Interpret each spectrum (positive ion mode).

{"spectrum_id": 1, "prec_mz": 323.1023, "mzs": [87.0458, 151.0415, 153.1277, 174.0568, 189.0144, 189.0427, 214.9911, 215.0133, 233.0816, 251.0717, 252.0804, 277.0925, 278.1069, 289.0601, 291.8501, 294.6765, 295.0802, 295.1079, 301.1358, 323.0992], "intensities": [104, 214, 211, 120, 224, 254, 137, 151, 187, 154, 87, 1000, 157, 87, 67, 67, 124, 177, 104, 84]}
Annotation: Mass differences fit CO to 295.1079. Small ions: 87.0458 C4H7O2+. Observed at 1.8 min.

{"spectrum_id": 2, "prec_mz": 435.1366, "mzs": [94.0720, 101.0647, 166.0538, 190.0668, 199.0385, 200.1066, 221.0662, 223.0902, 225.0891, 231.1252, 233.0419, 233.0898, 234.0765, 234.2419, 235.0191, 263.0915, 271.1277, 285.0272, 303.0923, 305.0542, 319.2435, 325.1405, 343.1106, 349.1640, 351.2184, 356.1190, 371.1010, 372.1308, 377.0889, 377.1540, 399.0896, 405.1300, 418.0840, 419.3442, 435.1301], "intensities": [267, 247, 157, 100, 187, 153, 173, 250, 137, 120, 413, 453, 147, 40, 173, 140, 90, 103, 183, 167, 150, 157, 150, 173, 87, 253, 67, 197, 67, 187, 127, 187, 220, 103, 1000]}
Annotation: Mass differences fit CH2O to 405.1300, C5H8O4 to 303.0923. Observed at 2.0 min.

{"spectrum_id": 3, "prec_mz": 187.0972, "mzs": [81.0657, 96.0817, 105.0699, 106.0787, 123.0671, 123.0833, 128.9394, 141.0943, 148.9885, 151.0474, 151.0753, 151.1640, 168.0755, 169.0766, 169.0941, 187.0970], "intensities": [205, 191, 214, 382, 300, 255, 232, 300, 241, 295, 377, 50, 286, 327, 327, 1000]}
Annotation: Ion formula C9H15O4+; adduct and structure open. A better scan would help confirm this. Much of the strong signal is not assigned to this ion. Observed at 2.2 min.

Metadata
Source given for the study: environmental samples
MS platform: maXis
Sample metadata: treatment: cadaver decomposition; method: reverse phase C18, positive ESI, maXis II; setting: temperate forest facility; material: soil swab near human cadaver
Study: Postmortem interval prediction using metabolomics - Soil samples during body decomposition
